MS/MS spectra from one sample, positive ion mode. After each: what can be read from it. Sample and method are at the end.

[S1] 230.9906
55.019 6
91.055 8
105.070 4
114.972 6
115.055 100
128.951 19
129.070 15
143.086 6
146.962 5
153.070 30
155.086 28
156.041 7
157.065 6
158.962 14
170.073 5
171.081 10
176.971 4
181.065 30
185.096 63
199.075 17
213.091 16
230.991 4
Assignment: Composition C6H8KO7+; not identified further. This ion alone may not settle the call. Some main peaks are unassigned, so the spectrum may be mixed. RT 67 s.

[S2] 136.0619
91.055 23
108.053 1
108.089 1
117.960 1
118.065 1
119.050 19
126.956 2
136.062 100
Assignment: Composition C5H6N5+; not identified further. RT 72 s.

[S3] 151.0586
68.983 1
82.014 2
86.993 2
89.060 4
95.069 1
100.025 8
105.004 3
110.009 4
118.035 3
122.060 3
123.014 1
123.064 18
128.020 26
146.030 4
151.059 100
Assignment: Precursor loses CO to 123.064. Ion formula probably C8H8NO2+. What was isolated is the M+1 isotope of that ion. RT 74 s.

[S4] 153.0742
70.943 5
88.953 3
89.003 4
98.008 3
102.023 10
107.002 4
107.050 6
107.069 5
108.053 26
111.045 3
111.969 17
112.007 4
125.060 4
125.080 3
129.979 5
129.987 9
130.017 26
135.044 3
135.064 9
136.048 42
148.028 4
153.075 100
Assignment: Precursor loses NH3 to 136.048, H2O to 135.064, CH3NO to 108.053, CH2O2 to 107.069. Composition C8H10NO2+; not identified further. What was isolated is the M+1 isotope of that ion. RT 76 s.

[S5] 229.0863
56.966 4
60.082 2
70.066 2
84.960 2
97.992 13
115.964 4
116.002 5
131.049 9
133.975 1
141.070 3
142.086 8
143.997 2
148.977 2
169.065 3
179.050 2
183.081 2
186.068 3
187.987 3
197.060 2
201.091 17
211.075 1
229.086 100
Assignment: Precursor loses CO to 201.091, CH4O to 197.060, CH2O2 to 183.081, C2H4O2 to 169.065. By mass alone: 141.070 C11H9+. RT 77 s.

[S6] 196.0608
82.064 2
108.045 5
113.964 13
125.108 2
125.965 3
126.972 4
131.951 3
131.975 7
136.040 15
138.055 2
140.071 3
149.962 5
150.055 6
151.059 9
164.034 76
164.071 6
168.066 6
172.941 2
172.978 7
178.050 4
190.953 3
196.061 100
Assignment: Precursor loses CH4O to 164.034, C2H4O2 to 136.040. Ion C9H10NO4+, likely [M+H]+ of C9H9NO4; structure open. Estimated probability 0.78. RT 77 s.

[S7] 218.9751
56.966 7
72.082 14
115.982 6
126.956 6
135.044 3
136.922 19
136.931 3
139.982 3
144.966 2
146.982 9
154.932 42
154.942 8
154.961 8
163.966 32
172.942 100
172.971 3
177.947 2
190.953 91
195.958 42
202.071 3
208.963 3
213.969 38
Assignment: Likely inorganic or metal-containing ion. Estimated probability 0.80. RT 78 s.

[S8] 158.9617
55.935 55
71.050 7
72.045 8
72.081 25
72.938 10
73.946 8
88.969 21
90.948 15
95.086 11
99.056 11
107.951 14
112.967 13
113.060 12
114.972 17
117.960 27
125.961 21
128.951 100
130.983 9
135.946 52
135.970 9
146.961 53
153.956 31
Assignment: Likely inorganic or metal-containing ion. Estimated probability 0.80. RT 80 s.

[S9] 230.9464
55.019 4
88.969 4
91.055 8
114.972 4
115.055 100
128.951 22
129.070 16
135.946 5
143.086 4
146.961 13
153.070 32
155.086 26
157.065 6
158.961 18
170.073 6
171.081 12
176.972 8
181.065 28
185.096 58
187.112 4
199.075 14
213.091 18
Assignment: No annotation. RT 82 s.

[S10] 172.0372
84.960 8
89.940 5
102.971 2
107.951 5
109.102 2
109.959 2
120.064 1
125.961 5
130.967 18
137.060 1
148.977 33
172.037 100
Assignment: Likely inorganic or metal-containing ion. Estimated probability 0.80. RT 83 s.

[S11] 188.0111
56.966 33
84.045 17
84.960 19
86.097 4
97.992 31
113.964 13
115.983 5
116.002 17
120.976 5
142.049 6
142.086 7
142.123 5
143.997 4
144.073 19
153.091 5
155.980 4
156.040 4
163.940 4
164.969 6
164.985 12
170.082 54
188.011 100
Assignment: Probably not a sample metabolite as such: calcium adduct ion, CaC4H8N2O4+. Estimated probability 0.65. RT 84 s.

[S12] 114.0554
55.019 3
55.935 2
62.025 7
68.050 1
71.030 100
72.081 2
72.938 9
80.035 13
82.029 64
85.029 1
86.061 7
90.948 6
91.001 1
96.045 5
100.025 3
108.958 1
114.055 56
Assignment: Precursor loses CH4O to 82.029. Composition C5H8NO2+; not identified further. This scan alone may not settle the call. RT 85 s.

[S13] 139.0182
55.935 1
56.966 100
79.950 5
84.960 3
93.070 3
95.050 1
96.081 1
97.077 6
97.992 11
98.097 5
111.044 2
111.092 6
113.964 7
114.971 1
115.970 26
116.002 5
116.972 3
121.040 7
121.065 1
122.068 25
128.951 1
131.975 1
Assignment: No confident match or formula. RT 85 s.

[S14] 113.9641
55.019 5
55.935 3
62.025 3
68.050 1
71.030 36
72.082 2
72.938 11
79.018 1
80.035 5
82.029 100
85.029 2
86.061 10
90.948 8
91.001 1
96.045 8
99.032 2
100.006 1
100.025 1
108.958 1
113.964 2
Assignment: Probably not a sample metabolite as such: iron adduct ion, FeC2H4NO+. This scan alone may not settle the call. Estimated probability 0.95. RT 90 s.

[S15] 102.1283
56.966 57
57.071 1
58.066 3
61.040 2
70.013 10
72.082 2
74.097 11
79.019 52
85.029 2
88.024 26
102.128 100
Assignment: Precursor loses C2H4 to 74.097. Ion formula probably C6H16N+. This scan alone may not settle the call. Some main peaks are unassigned, so the spectrum may be mixed. RT 94 s.

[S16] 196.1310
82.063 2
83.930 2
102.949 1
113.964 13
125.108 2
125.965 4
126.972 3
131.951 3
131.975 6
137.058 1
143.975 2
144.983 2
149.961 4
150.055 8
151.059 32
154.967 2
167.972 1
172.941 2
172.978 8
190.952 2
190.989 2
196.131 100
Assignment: By mass alone: 125.108 C7H13N2+. RT 94 s.

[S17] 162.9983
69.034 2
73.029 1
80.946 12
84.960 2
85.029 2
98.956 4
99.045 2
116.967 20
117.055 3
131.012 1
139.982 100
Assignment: Likely inorganic or metal-containing ion. Estimated probability 0.80. RT 96 s.

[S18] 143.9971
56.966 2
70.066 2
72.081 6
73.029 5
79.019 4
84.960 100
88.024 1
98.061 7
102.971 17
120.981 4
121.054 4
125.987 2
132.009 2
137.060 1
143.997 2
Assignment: Probably not a sample metabolite as such: calcium adduct ion, CaC3H6NO3+. Estimated probability 0.58. RT 96 s.

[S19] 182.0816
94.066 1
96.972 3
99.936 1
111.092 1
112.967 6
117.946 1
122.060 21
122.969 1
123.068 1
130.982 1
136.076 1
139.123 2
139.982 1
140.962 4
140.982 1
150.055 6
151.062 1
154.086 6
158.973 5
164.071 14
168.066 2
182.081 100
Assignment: Precursor loses H2O to 164.071, CO to 154.086, CH4O to 150.055, C2H4O2 to 122.060. Ion C9H12NO3+, likely [M+H]+ of C9H11NO3; structure open. Estimated probability 0.73. RT 100 s.

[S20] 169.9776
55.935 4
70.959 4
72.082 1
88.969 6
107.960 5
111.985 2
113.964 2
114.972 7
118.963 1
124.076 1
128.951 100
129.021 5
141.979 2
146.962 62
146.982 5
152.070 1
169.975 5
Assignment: Likely inorganic or metal-containing ion. Estimated probability 0.80. RT 104 s.

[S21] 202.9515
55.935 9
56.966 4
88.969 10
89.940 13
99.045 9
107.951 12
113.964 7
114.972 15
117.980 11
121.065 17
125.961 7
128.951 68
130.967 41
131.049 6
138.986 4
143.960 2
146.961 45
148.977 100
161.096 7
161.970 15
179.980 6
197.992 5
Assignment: Likely inorganic or metal-containing ion. Estimated probability 0.80. RT 104 s.

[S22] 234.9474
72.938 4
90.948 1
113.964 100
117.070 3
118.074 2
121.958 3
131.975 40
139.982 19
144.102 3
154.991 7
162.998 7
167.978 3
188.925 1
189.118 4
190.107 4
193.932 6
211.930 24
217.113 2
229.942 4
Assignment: Likely inorganic or metal-containing ion. Estimated probability 0.80. RT 105 s.

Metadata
Sample origin: Piper sarmentosum
Mass spectrometer: Q Exactive
Material: stem
Title: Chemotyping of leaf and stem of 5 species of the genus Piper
Keywords: piper
Accession: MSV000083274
